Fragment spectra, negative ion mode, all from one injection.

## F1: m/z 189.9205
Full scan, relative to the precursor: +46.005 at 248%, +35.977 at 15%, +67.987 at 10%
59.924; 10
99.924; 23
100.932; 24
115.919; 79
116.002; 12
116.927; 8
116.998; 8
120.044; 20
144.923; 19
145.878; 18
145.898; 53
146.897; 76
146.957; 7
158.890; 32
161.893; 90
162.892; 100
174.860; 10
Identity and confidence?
Likely inorganic or metal-containing ion. tR 31.3 min. Energy setting: 21.5.

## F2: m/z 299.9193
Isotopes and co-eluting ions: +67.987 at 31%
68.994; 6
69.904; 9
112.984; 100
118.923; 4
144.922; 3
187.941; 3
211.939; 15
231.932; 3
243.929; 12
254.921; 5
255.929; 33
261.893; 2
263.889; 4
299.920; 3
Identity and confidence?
Likely inorganic or metal-containing ion. tR 31.4 min. Energy setting: 21.5.

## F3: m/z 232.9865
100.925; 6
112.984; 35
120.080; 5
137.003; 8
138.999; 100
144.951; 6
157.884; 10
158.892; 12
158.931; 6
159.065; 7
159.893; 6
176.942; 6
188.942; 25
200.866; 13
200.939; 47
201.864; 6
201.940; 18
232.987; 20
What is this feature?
Likely inorganic or metal-containing ion. The spectrum may be mixed. tR 31.3 min. Energy setting: 21.5.

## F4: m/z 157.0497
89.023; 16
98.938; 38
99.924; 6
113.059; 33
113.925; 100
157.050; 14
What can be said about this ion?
Likely inorganic or metal-containing ion. This scan alone may not settle the call. The spectrum may be mixed. tR 31.4 min. Energy setting: 21.5.

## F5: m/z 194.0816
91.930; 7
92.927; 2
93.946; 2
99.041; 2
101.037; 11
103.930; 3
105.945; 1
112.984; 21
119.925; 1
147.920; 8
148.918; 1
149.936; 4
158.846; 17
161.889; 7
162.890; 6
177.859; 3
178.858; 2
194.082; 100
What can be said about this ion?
Likely inorganic or metal-containing ion. This scan alone may not settle the call. The spectrum may be mixed. tR 31.4 min. Energy setting: 21.5.

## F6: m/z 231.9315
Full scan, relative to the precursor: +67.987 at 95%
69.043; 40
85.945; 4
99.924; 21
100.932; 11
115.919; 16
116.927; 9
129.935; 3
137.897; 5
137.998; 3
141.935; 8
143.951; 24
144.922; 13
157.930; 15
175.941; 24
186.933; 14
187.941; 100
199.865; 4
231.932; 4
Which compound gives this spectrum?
Likely inorganic or metal-containing ion. tR 31.4 min. Energy setting: 21.5.

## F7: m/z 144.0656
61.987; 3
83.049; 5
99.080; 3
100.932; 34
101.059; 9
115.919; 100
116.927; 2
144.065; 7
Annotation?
Likely inorganic or metal-containing ion. tR 31.3 min. Energy setting: 21.5.

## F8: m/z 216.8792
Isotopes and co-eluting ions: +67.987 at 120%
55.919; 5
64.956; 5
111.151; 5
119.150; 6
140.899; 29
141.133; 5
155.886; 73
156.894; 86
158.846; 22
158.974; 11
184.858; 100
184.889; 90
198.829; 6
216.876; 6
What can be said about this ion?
Likely inorganic or metal-containing ion. tR 31.4 min. Energy setting: 21.5.

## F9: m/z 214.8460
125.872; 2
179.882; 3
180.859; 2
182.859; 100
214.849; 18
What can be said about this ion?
Likely inorganic or metal-containing ion. The spectrum may be mixed. tR 31.4 min. Energy setting: 21.5.

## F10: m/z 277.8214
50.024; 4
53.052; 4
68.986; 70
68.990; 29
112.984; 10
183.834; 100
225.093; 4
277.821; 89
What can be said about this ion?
Likely inorganic or metal-containing ion. tR 31.4 min. Energy setting: 21.5.

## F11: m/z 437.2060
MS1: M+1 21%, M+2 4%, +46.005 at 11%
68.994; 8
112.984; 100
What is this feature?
Ion formula probably C23H30N2NaO5-. Another ion of the same compound would help confirm this. tR 31.4 min. Energy setting: 21.5.

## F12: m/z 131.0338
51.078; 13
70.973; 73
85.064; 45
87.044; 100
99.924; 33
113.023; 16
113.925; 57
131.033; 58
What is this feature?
Mass differences fit CO2 to 87.044. The spectrum may be mixed. tR 31.4 min. Energy setting: 21.5.

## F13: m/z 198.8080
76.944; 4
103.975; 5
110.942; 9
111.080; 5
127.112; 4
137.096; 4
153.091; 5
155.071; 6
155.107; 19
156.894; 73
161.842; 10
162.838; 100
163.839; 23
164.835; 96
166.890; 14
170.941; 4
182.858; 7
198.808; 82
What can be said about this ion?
Likely inorganic or metal-containing ion. The spectrum may be mixed. tR 31.3 min. Energy setting: 21.5.

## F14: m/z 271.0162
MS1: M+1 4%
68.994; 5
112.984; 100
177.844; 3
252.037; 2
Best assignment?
Likely inorganic or metal-containing ion. This scan alone may not settle the call. tR 31.4 min. Energy setting: 21.5.

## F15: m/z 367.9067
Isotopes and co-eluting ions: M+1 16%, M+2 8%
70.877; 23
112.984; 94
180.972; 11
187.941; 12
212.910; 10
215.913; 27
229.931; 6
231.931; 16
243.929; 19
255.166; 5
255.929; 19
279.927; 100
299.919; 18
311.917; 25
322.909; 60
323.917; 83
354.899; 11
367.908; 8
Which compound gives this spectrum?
Likely inorganic or metal-containing ion. tR 31.5 min. Energy setting: 21.5.

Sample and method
Organism: Solanum lycopersicum
Acquired on: Thermo Q Exactive Plus Orbitrap
Study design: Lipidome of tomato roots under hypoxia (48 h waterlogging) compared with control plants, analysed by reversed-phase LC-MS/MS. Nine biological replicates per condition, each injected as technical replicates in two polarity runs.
Material: roots
Method: C30 reversed phase, negative mode
Treatment: control (no waterlogging)
Extract: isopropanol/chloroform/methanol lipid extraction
Strain: Moneymaker
Project: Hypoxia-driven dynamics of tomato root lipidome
